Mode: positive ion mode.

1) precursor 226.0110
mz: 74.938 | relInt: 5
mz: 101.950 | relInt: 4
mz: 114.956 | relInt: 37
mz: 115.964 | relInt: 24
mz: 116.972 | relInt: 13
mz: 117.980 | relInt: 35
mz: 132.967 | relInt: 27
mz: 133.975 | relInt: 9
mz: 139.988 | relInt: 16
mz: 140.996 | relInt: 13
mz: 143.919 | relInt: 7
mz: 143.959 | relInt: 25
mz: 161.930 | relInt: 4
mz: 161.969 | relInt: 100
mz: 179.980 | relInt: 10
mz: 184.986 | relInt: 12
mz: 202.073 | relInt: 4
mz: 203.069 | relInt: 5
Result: Reads as inorganic or metal-containing ion. (p = 0.80). Eluted at 403 s.

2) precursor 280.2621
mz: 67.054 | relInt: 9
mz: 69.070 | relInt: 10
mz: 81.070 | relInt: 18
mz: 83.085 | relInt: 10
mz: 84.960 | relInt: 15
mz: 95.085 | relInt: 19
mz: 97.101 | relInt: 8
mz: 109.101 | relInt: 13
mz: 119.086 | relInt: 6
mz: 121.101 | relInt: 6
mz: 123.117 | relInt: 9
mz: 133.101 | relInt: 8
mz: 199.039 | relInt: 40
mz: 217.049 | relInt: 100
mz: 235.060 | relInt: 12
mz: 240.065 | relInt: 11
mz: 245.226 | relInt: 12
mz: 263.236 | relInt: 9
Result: Ion formula probably C18H34NO+. Another ion of the same compound would help confirm this. Some main peaks are unassigned, so the spectrum may be mixed. Eluted at 404 s.

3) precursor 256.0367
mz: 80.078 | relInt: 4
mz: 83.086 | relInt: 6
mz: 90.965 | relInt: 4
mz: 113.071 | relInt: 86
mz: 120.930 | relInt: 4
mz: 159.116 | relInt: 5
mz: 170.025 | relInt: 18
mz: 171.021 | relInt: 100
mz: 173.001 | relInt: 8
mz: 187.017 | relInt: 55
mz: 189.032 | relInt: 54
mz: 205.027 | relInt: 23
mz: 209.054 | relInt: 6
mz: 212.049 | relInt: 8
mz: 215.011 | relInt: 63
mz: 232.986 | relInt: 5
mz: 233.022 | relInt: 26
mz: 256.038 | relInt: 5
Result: Small ions: 113.071 C5H9N2O+. Formula: undetermined. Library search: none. Eluted at 405 s.

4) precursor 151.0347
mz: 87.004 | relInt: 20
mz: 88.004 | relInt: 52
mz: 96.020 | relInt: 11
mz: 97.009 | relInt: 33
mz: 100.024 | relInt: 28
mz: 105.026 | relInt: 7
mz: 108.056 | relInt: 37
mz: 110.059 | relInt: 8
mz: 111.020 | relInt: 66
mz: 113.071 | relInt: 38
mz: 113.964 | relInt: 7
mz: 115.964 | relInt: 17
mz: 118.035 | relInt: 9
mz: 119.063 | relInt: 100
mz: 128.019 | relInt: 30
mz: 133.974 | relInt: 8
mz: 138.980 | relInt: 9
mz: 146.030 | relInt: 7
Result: Formula: undetermined. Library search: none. Eluted at 405 s.

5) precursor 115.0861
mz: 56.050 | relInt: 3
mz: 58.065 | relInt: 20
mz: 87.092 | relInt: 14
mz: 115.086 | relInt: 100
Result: Likely formula C5H10N2O ([M+H]+, ion C5H11N2O+). (p = 0.90). Eluted at 405 s.
Candidates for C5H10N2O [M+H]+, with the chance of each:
- 34% 1,3-Dimethyl-2-imidazolidinone, CN1CCN(C)C1=O
- 7% 1-methylpiperazin-2-one, CN1CCNCC1=O
- 59% not listed
Peaks:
- 115.086 C5H11N2O+ (precursor)
- 87.092 C4H11N2+
- 58.065 C3H8N+
- 56.050 C3H6N+

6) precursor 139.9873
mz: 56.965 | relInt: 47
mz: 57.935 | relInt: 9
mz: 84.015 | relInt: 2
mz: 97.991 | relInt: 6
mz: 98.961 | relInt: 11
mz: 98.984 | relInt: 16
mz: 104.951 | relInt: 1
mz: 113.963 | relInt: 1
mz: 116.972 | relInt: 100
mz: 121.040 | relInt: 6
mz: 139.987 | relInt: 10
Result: Reads as inorganic or metal-containing ion. (p = 0.80). Eluted at 407 s.

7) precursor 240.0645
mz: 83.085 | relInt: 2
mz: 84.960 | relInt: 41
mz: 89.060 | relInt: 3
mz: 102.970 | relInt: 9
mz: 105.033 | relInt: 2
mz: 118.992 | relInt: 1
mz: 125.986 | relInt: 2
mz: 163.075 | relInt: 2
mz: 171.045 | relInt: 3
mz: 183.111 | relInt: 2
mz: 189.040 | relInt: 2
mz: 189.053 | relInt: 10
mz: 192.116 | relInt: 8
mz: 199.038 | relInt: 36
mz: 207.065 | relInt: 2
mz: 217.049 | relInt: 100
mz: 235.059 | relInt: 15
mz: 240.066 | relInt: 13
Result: Reads as calcium adduct ion (CaC8H14N3O3+). (p = 0.84). Eluted at 408 s.

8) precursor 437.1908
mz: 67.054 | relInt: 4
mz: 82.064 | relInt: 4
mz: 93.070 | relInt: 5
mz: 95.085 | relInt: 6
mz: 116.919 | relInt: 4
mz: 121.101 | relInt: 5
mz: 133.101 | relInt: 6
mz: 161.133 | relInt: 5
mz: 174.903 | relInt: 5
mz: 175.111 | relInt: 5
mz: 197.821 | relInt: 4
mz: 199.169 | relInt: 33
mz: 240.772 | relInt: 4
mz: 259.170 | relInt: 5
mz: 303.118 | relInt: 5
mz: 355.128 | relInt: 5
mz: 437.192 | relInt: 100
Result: Tentatively Eplerenone, COC(=O)C1CC2=CC(=O)CCC2(C)C23OC2CC2(C)C(CCC24CCC(=O)O4)C13 or a related isomer (C24H30O6, [M+Na]+). Likely class: Steroids and steroid derivatives. (p = 0.60). Eluted at 410 s.
Candidates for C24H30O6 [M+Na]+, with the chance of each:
- 39% Eplerenone, COC(=O)C1CC2=CC(=O)CCC2(C)C23OC2CC2(C)C(CCC24CCC(=O)O4)C13
- 61% not listed
Peaks:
- 437.192 C24H30NaO6+ (precursor)
- 199.169 C12H23O2+
- 161.133 C12H17+
- 133.101 C10H13+
- 121.101 C9H13+
- 95.085 C7H11+
- 93.070 C7H9+
- 67.054 C5H7+

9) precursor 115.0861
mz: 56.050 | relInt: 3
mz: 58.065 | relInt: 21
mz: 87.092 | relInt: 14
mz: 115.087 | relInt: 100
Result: Likely formula C5H10N2O ([M+H]+, ion C5H11N2O+). (p = 0.90). Eluted at 411 s.
Candidates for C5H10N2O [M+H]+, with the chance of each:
- 34% 1,3-Dimethyl-2-imidazolidinone, CN1CCN(C)C1=O
- 7% 1-methylpiperazin-2-one, CN1CCNCC1=O
- 59% not listed
Peaks:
- 115.087 C5H11N2O+ (precursor)
- 87.092 C4H11N2+
- 58.065 C3H8N+
- 56.050 C3H6N+

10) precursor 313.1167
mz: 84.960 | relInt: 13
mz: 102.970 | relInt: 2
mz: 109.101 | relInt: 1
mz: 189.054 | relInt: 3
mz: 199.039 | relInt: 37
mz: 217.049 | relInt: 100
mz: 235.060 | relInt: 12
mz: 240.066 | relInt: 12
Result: Tentative formulas, best first: C17H17N2O4+, score 0.87. The first would be C17H16N2O4 as [M+H]+. If C17H17N2O4+: main product ions: 240.066 C14H10NO3+, 217.049 C12H9O4+, 199.039 C12H7O3+. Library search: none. Eluted at 411 s.

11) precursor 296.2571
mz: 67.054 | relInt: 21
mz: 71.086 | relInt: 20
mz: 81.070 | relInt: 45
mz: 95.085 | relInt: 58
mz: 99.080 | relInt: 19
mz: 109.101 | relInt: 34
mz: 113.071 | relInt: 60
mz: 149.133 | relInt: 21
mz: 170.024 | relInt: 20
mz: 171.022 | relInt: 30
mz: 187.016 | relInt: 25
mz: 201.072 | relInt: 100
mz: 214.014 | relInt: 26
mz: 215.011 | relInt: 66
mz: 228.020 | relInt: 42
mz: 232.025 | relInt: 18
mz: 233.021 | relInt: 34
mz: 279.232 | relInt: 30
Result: Ion formula C18H34NO2+; adduct and structure open. This scan alone may not settle the call. Some main peaks are unassigned, so the spectrum may be mixed. Eluted at 412 s.

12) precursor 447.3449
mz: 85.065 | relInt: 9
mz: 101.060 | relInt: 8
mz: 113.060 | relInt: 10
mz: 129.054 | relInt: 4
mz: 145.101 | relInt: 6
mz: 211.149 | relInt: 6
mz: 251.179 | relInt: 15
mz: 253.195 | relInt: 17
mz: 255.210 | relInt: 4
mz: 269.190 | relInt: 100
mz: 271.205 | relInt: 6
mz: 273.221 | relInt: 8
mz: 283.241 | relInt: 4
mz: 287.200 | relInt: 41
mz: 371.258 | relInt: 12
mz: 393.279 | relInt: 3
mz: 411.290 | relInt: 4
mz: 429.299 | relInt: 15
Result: Ion formula C28H47O4+; adduct and structure open. This scan alone may not settle the call. Some main peaks are unassigned, so the spectrum may be mixed. Eluted at 412 s.

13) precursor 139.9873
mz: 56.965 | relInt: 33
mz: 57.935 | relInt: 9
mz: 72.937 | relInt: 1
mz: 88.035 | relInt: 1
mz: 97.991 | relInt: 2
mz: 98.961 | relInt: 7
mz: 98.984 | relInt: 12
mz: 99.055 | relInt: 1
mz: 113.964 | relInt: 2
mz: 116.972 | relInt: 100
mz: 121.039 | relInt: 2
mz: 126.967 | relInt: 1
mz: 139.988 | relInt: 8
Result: Reads as inorganic or metal-containing ion. (p = 0.80). Eluted at 413 s.

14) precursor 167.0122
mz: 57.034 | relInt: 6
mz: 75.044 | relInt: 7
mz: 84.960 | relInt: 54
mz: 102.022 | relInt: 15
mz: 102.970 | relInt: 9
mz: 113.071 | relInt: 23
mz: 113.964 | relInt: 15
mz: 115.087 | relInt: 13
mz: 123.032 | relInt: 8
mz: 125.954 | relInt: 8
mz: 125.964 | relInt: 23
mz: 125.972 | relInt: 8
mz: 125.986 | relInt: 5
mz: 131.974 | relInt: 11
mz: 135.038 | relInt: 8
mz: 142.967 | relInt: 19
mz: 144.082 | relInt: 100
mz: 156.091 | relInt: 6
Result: Reads as inorganic or metal-containing ion. This scan alone may not settle the call. (p = 0.78). Eluted at 414 s.

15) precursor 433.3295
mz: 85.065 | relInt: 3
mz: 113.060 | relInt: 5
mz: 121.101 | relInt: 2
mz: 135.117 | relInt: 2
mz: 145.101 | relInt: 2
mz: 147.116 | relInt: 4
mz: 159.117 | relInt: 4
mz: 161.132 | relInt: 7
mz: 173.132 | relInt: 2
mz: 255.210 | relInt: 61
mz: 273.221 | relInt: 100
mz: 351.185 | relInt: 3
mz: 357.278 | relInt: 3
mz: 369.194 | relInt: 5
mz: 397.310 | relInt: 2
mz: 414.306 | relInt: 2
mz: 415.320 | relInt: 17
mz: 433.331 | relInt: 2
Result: Tentatively Barbourgenin, CC1C2C(CC3C4CCC5CC(O)CCC5(C)C4CCC32C)OC12CCC(CO)CO2 or a related isomer (C27H44O4, [M+H]+). (p = 0.51). Eluted at 415 s.
Candidates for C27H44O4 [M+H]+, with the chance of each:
- 5% Barbourgenin, CC1C2C(CC3C4CCC5CC(O)CCC5(C)C4CCC32C)OC12CCC(CO)CO2
- 5% CC1C2C(CC3C4CCC5CC(O)CCC5(C)C4CCC32C)OC12CCC(C)(O)CO2
- 4% CC1COC2(OC3CC4C5CCC6CC(O)CCC6(C)C5CCC4(C)C3C2C)C(O)C1
- 3% CC1COC(C2(O)OC3CC4C5CCC6CC(O)CCC6(C)C5CCC4(C)C3C2C)C1
- 83% not listed
Peaks:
- 433.331 C27H45O4+ (precursor)
- 415.320 C27H43O3+
- 273.221 C19H29O+
- 255.210 C19H27+
- 161.132 C12H17+
- 147.116 C11H15+
- 113.060 C6H9O2+

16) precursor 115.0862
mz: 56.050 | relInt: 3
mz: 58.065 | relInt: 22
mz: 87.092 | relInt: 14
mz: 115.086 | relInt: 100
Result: Likely formula C5H10N2O ([M+H]+, ion C5H11N2O+). (p = 0.90). Eluted at 416 s.
Candidates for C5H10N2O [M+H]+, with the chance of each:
- 34% 1,3-Dimethyl-2-imidazolidinone, CN1CCN(C)C1=O
- 7% 1-methylpiperazin-2-one, CN1CCNCC1=O
- 59% not listed
Peaks:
- 115.086 C5H11N2O+ (precursor)
- 87.092 C4H11N2+
- 58.065 C3H8N+
- 56.050 C3H6N+

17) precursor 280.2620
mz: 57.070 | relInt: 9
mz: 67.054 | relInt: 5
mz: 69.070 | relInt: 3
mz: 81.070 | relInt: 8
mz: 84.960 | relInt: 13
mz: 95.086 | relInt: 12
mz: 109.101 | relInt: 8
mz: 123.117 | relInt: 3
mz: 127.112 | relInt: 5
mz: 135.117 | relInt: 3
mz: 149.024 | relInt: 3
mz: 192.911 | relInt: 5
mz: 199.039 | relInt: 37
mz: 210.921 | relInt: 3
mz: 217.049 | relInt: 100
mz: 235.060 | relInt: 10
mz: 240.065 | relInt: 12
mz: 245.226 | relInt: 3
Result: Ion formula probably C18H34NO+. The call may need more than this one scan. Some main peaks are unassigned, so the spectrum may be mixed. Eluted at 416 s.

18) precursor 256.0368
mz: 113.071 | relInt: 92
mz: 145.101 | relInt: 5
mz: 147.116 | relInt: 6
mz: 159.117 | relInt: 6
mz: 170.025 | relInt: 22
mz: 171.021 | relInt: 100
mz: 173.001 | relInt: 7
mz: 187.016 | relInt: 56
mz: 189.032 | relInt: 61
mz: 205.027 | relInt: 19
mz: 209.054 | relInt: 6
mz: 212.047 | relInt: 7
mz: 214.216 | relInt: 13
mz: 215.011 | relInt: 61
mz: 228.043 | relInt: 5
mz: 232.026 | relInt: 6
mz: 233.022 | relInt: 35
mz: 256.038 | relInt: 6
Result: Small ions: 113.071 C5H9N2O+. Formula: undetermined. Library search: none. Eluted at 418 s.

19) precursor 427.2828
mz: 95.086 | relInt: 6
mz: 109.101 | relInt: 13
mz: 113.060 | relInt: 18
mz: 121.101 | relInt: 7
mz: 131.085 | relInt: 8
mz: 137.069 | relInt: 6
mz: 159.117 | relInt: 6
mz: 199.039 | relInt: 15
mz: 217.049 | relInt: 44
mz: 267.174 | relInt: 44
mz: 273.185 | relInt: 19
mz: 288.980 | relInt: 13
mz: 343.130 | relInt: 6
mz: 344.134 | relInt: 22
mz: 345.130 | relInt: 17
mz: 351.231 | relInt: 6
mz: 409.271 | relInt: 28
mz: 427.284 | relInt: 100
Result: Ion formula probably C27H39O4+. (p = 0.83). Eluted at 418 s.
Peaks:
- 427.284 C27H39O4+ (precursor)
- 351.231 C24H31O2+
- 273.185 C18H25O2+
- 267.174 C19H23O+
- 217.049 C12H9O4+
- 199.039 C12H7O3+
- 159.117 C12H15+
- 131.085 C10H11+
- 121.101 C9H13+
- 113.060 C6H9O2+
- 109.101 C8H13+
- 95.086 C7H11+

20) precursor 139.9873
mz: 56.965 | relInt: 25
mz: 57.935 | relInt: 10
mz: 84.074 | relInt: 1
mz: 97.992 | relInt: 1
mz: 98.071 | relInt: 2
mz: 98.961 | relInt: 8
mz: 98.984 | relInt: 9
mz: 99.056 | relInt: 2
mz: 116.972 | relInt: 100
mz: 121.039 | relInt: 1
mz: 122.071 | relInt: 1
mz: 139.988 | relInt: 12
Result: Reads as inorganic or metal-containing ion. (p = 0.80). Eluted at 418 s.

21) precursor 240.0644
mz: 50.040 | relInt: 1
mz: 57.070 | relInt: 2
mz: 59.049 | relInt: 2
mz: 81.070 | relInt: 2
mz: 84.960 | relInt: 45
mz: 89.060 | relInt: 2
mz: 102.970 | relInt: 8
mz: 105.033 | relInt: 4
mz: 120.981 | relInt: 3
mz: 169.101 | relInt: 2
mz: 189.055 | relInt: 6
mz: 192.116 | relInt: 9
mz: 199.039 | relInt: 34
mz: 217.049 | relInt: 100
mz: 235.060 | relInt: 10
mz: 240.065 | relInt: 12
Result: Reads as calcium adduct ion (CaC8H14N3O3+). (p = 0.84). Eluted at 419 s.

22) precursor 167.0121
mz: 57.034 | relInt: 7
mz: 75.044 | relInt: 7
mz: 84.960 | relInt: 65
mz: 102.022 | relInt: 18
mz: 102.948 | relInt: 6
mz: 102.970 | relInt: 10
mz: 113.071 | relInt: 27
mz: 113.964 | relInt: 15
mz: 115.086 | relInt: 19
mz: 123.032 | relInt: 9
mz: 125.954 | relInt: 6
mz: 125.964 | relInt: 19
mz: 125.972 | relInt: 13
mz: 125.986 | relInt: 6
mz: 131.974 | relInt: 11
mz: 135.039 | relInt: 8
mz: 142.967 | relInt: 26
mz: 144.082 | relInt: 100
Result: Reads as inorganic or metal-containing ion. This scan alone may not settle the call. (p = 0.78). Eluted at 420 s.

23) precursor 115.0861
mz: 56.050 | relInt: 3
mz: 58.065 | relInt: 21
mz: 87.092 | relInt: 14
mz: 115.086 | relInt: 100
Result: Likely formula C5H10N2O ([M+H]+, ion C5H11N2O+). (p = 0.90). Eluted at 421 s.
Candidates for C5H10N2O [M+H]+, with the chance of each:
- 34% 1,3-Dimethyl-2-imidazolidinone, CN1CCN(C)C1=O
- 7% 1-methylpiperazin-2-one, CN1CCNCC1=O
- 59% not listed
Peaks:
- 115.086 C5H11N2O+ (precursor)
- 87.092 C4H11N2+
- 58.065 C3H8N+
- 56.050 C3H6N+

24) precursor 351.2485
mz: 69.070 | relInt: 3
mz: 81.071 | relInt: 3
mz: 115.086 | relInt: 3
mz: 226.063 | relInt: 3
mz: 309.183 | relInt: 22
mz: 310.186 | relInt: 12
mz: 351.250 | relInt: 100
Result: Ion formula C19H36NaO4+; adduct and structure open. Another ion of the same compound would help confirm this. Eluted at 423 s.

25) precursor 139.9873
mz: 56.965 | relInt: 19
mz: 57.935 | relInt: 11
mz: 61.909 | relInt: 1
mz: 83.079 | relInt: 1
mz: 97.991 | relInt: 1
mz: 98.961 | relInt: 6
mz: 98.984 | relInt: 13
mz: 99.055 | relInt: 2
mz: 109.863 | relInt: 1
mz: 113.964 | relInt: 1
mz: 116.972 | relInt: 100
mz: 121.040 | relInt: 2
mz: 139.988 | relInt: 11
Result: Reads as inorganic or metal-containing ion. (p = 0.80). Eluted at 424 s.

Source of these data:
Sample origin: Ovis aries
Mass spectrometer: Q Exactive
Extract: 50% methanol
Method: LC-MS/MS, Q Exactive, DDA
Material: feces
Study: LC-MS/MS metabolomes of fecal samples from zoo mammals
